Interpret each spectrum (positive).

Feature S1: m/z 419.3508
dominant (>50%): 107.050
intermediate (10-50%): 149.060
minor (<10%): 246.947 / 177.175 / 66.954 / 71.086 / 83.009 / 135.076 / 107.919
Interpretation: Tentatively octadecyl 3-(4-hydroxyphenyl)propanoate, CCCCCCCCCCCCCCCCCCOC(=O)CCc1ccc(O)cc1 or a related isomer (C27H46O3, [M+H]+). Observed at 1359 s.
Possible structures for C27H46O3 [M+H]+ (probability): octadecyl 3-(4-hydroxyphenyl)propanoate, CCCCCCCCCCCCCCCCCCOC(=O)CCc1ccc(O)cc1 0.41; not listed 0.59
Peaks: 149.060 = C9H9O2+; 107.050 = C7H7O+; 71.086 = C5H11+

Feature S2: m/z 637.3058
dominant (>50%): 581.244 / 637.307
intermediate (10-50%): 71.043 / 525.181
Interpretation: Losses from the precursor: C4H8 to 581.244. Tentative formulas, best first: C29H49O15+, score 0.30. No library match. Observed at 1369 s.

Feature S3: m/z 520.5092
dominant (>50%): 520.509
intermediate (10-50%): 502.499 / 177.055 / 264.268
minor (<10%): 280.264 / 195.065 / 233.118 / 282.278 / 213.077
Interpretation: C34H66NO2+; most likely C34H67NO3 as [M+H-H2O]+. No structure assigned. Observed at 1375 s.
Peaks: 520.509 = C34H66NO2+ (precursor); 502.499 = C34H64NO+ loss of H2O; 280.264 = C18H34NO+; 264.268 = C18H34N+

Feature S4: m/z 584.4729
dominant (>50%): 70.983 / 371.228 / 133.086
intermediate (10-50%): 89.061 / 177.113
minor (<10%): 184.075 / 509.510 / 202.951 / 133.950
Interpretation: Tentative composition C30H66NO9+. Likely class: Organooxygen compounds. Observed at 1392 s.
Peaks: 371.228 = C16H35O9+; 177.113 = C8H17O4+; 133.086 = C6H13O3+; 89.061 = C4H9O2+

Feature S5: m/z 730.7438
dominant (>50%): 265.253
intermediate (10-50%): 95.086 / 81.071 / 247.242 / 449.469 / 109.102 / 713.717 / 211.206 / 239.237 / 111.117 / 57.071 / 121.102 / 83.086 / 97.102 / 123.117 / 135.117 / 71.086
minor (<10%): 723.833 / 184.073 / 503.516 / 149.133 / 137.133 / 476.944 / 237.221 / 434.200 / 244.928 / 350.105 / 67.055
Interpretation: C49H96NO2+; most likely C49H92O2 as [M+NH4]+. No structure assigned. Observed at 1396 s.
Possible structures for C49H92O2 [M+NH4]+ (probability): heptatriaconta-6,9,28-trien-19-yl 9-methylundecanoate, CCCCCC=CCC=CCCCCCCCCC(CCCCCCCCC=CCCCCCCCC)OC(=O)CCCCCCCC(C)CC 0.39; not listed 0.61
Peaks: 713.717 = C49H93O2+ loss of NH3; 265.253 = C18H33O+; 247.242 = C18H31+; 239.237 = C16H31O+; 237.221 = C16H29O+; 211.206 = C14H27O+; 149.133 = C11H17+; 137.133 = C10H17+; 135.117 = C10H15+; 123.117 = C9H15+; 121.102 = C9H13+; 111.117 = C8H15+; 109.102 = C8H13+; 97.102 = C7H13+; 95.086 = C7H11+; 83.086 = C6H11+; 81.071 = C6H9+; 71.086 = C5H11+; 67.055 = C5H7+; 57.071 = C4H9+

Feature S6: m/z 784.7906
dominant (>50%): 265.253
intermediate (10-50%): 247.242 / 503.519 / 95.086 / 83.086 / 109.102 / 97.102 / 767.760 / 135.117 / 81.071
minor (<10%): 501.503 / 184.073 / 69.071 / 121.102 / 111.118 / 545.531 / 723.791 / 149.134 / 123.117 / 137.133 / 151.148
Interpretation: By mass alone: 135.117 C10H15+, 121.102 C9H13+, 111.118 C8H15+, 109.102 C8H13+, 97.102 C7H13+, 95.086 C7H11+, 81.071 C6H9+. Formula: undetermined. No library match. Observed at 1419 s.

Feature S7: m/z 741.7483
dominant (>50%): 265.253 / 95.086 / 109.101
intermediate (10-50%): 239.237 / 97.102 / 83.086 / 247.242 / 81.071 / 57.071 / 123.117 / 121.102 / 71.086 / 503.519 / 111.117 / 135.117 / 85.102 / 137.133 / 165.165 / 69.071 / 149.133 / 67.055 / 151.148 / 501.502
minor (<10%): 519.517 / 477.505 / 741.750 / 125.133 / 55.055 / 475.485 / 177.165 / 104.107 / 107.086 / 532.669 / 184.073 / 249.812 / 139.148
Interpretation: Tentative composition C51H97O2+. Observed at 1421 s.
Peaks: 741.750 = C51H97O2+ (precursor); 503.519 = C35H67O+; 501.502 = C35H65O+; 477.505 = C33H65O+; 265.253 = C18H33O+; 247.242 = C18H31+; 239.237 = C16H31O+; 177.165 = C13H21+; 165.165 = C12H21+; 151.148 = C11H19+; 149.133 = C11H17+; 139.148 = C10H19+; 137.133 = C10H17+; 135.117 = C10H15+; 125.133 = C9H17+; 123.117 = C9H15+; 121.102 = C9H13+; 111.117 = C8H15+; 109.101 = C8H13+; 107.086 = C8H11+; 97.102 = C7H13+; 95.086 = C7H11+; 85.102 = C6H13+; 83.086 = C6H11+; 81.071 = C6H9+; 71.086 = C5H11+; 69.071 = C5H9+; 67.055 = C5H7+; 57.071 = C4H9+; 55.055 = C4H7+

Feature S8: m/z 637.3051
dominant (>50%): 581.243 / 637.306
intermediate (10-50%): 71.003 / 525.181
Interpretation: Tentative composition C33H51O8P2+. This ion alone may not settle the call. Observed at 1427 s.
Peaks: 637.306 = C33H51O8P2+ (precursor); 581.243 = C29H43O8P2+ loss of C4H8; 525.181 = C25H35O8P2+

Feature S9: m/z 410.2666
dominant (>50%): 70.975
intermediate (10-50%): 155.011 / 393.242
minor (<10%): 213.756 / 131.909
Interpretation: Tentative composition C19H41NO6P+. Some main peaks are unassigned, so the spectrum may be mixed. Observed at 1431 s.

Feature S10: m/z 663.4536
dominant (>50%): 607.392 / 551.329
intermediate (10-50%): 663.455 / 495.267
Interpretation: [M+H]+ of C42H63O4P, probably Tris(2,4-di-tert-butylphenyl)phosphate, CC(C)(C)c1ccc(OP(=O)(Oc2ccc(C(C)(C)C)cc2C(C)(C)C)Oc2ccc(C(C)(C)C)cc2C(C)(C)C)c(C(C)(C)C)c1. Likely class: Organic phosphoric acids and derivatives. Observed at 1432 s.
Possible structures for C42H63O4P [M+H]+ (probability): Tris(2,4-di-tert-butylphenyl)phosphate, CC(C)(C)c1ccc(OP(=O)(Oc2ccc(C(C)(C)C)cc2C(C)(C)C)Oc2ccc(C(C)(C)C)cc2C(C)(C)C)c(C(C)(C)C)c1 0.78; not listed 0.22
Peaks: 663.455 = C42H64O4P+ (precursor); 607.392 = C38H56O4P+ loss of C4H8; 551.329 = C34H48O4P+; 495.267 = C30H40O4P+

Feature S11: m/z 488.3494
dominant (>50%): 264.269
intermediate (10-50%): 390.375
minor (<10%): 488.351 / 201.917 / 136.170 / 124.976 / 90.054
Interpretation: Tentatively the lipid CerP 26:1;O2 (C26H52NO6P, [M+H-H2O]+). Observed at 1432 s.
Peaks: 488.351 = C26H51NO5P+ (precursor); 390.375 = C26H48NO+ loss of H3PO4; 264.269 = C18H34N+; 90.054 = C3H8NO2+

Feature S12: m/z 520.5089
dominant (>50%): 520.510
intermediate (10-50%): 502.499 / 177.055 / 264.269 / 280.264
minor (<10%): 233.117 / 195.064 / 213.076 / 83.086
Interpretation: C34H66NO2+; most likely C34H67NO3 as [M+H-H2O]+. No structure assigned. Observed at 1442 s.
Peaks: 520.510 = C34H66NO2+ (precursor); 502.499 = C34H64NO+ loss of H2O; 280.264 = C18H34NO+; 264.269 = C18H34N+

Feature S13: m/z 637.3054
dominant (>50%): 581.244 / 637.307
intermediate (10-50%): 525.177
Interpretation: Tentative composition C37H43FN2NaO5+. Observed at 1453 s.
Possible structures for C37H43FN2O5 [M+Na]+ (probability): CC(C)c1c(C(=O)Nc2ccccc2)c(-c2ccccc2)c(-c2ccc(F)cc2)n1CCC(O)CC(O)CC(=O)OC(C)(C)C 0.39; not listed 0.61
Peaks: 637.307 = C37H43FN2NaO5+ (precursor); 581.244 = C33H35FN2NaO5+ loss of C4H8

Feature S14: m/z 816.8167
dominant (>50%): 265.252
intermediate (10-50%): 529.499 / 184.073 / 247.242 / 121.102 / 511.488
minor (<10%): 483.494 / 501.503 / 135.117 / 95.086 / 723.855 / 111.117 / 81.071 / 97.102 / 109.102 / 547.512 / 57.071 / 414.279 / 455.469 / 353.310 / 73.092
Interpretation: By mass alone: 135.117 C10H15+, 121.102 C9H13+, 111.117 C8H15+, 97.102 C7H13+, 95.086 C7H11+, 81.071 C6H9+. Formula: undetermined. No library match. Observed at 1464 s.

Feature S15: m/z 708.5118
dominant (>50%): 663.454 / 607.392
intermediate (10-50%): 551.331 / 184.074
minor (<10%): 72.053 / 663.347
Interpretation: Losses from the precursor: C2H7N to 663.454. Tentative formulas, best first: C44H71NO4P+, score 0.19. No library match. Observed at 1467 s.

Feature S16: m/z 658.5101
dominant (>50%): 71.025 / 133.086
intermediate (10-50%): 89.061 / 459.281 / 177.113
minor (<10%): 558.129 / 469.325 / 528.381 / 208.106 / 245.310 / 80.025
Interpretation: C33H72NO11+; most likely C33H68O11 as [M+NH4]+. No structure assigned. Observed at 1482 s.
Possible structures for C33H68O11 [M+NH4]+ (probability): C13-Alcohol-10-ethoxylate, CCCCCCCCCCCCCOCCOCCOCCOCCOCCOCCOCCOCCOCCOCCO 0.17; not listed 0.83
Peaks: 459.281 = C20H43O11+; 177.113 = C8H17O4+; 133.086 = C6H13O3+; 89.061 = C4H9O2+

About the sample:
Acquired on: Q Exactive
This injection: run type: standard; material: lipid standard mix
Data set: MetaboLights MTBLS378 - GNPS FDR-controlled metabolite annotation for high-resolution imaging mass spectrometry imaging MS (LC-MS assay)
Keywords: GNPS Metabolomics MetaboLights
